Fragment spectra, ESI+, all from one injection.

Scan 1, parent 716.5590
strong (>30%): 575.495 601.518 [C39H69O4+ (loss of CH10NO3P)]
medium (5-30%): 184.073 [C5H15NO4P+] 308.296 [C20H38NO+] 518.492 [C34H64NO2+ (loss of C6H15O5P)] 536.503 [C34H66NO3+ (loss of C6H13O4P)] 573.486 [C37H65O4+ (loss of C3H14NO3P)] 574.492 698.558 699.494
C40H79NO7P+; most likely C40H78NO7P as [M+H]+. No structure assigned. Class: Glycerophospholipids. RT 358 s.

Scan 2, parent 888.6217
strong (>30%): 790.656 [C48H88NO7+ (loss of H2O4S)] 888.618 [precursor]
medium (5-30%): 262.253 [C18H32N+] 264.268 [C18H34N+] 610.593 628.603 808.665 [C48H90NO8+ (loss of SO3)]
Tentatively the lipid SHexCer 42:3;O2 (C48H89NO11S, [M+H]+). RT 374 s.

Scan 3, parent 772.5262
strong (>30%): 385.274 772.529 [precursor]
medium (5-30%): 339.289 [C21H39O3+] 388.261 [C20H39NO4P+] 631.509 [C43H67O3+ (loss of C2H8NO4P)]
weak (<5%): 336.290 [C21H38NO2+] 508.283 [C27H43NO6P+] 754.522 [C45H73NO6P+ (loss of H2O)]
Likely the lipid PE O-40:9 (C45H74NO7P, [M+H]+). RT 373 s.

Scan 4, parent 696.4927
strong (>30%): 307.226 [C19H31O3+] 696.498 [precursor]
medium (5-30%): 390.277 [C20H41NO4P+] 555.476 [C37H63O3+ (loss of C2H8NO4P)]
weak (<5%): 361.278 430.239 [C21H37NO6P+] 552.514 [C38H66NO+ (loss of CH5O6P)] 553.513
Tentatively the lipid PE O-34:5 (C39H70NO7P, [M+H]+). RT 365 s.

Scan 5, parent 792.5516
strong (>30%): 792.555 [precursor]
medium (5-30%): 184.074 [C5H15NO4P+] 651.537 [C43H71O4+ (loss of C2H8NO4P)]
weak (<5%): 369.352 [C27H45+] 370.357 371.358 404.391 [C27H50NO+] 405.396 603.533 [C39H71O4+ (loss of C6H8NO4P)] 605.535 606.548 [C38H72NO4+ (loss of C7H7O4P)] 607.553 705.585 734.565 775.549 790.032
Tentative composition C45H79NO8P+. A better scan would help confirm this. RT 353 s.

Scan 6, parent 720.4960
strong (>30%): 577.520 [C37H69O4+ (loss of C4H2NO3P)]
medium (5-30%): 184.074 [C5H15NO4P+] 385.274 579.533 605.551 703.530
weak (<5%): 185.078 579.478 [C39H63O3+ (loss of C2H8NO4P)]
The ion is C41H71NO7P+. Class: Glycerophospholipids. A better scan would help confirm this. RT 358 s.

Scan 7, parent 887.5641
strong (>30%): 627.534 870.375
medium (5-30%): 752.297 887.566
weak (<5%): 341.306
The ion is C47H84O13P+. Much of the strong signal is not assigned to this ion. RT 344 s.

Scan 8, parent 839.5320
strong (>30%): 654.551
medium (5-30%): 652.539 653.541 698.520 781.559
Tentative composition C44H80NaO11S+. Another ion of the same compound would help confirm this. RT 344 s.

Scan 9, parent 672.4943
strong (>30%): 285.244 [C17H33O3+] 672.496 [precursor]
medium (5-30%): 311.258 [C19H35O3+] 362.245 [C18H37NO4P+] 388.260 [C20H39NO4P+] 531.476 [C35H63O3+ (loss of C2H8NO4P)]
weak (<5%): 283.228 [C17H31O3+] 309.242 [C19H33O3+] 408.252 [C19H39NO6P+] 509.456 [C32H61O4+ (loss of C5H10NO3P)] 654.490 [C37H69NO6P+ (loss of H2O)]
Tentatively the lipid PE O-32:3 (C37H70NO7P, [M+H]+). RT 360 s.

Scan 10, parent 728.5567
strong (>30%): 308.297 [C20H38NO+] 728.556 [precursor]
medium (5-30%): 184.073 [C5H15NO4P+]
C41H79NO7P+; most likely C41H78NO7P as [M+H]+. No structure assigned. Class: Glycerophospholipids. RT 346 s.
Ranked candidates for C41H78NO7P [M+H]+: CCCCCC=CCC=CCCCCCCCCOCC(O)COP(=O)(O)OCCNC(=O)CCCCCCCCCC=CCCCCCC (0.10); something else (0.90)

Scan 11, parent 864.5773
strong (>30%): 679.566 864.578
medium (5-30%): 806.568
Tentative composition C48H83NO10P+. RT 354 s.

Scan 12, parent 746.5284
strong (>30%): 339.290 [C21H39O3+] 746.532 [precursor]
medium (5-30%): 184.073 [C5H15NO4P+] 310.275 [C19H36NO2+] 362.246 385.274 561.524 [C37H69O3+ (loss of C3H8NO6P)] 605.494 [C34H70O6P+ (loss of C6H7NO3)]
weak (<5%): 311.259 [C19H35O3+] 408.252 506.289 [C24H45NO8P+] 728.518
Tentatively the lipid PS O-34:2 (C40H76NO9P, [M+H]+). RT 359 s.

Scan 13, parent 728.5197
strong (>30%): 728.521 [precursor]
medium (5-30%): 523.473 545.455 669.450 [C35H67NaO8P+ (loss of C3H9N)]
weak (<5%): 146.982 [C2H5NaO4P+] 587.504 [C36H68NaO4+ (loss of C2H8NO4P)] 710.581 726.185
C38H76NNaO8P+; most likely C38H76NO8P as [M+Na]+. No structure assigned. Class: Glycerophospholipids. RT 366 s.

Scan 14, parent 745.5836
strong (>30%): 745.587 [precursor]
medium (5-30%): 184.074 [C5H15NO4P+] 308.297 [C20H38NO+] 602.525 728.560 [C41H79NO7P+ (loss of NH3)]
weak (<5%): 727.585
Tentative composition C41H82N2O7P+. Another ion of the same compound would help confirm this. RT 346 s.

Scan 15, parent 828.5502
strong (>30%): 828.551 [precursor]
medium (5-30%): 645.485 769.477 [C43H71NaO8P+ (loss of C3H9N)] 810.681
weak (<5%): 264.269 623.503 630.618 643.561 648.629
C46H80NNaO8P+; most likely C46H80NO8P as [M+Na]+. No structure assigned. RT 370 s.

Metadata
Sample origin: Mus musculus
This injection: genotype: db/m; enos background: +/+; health: control; material: sciatic nerve
Project: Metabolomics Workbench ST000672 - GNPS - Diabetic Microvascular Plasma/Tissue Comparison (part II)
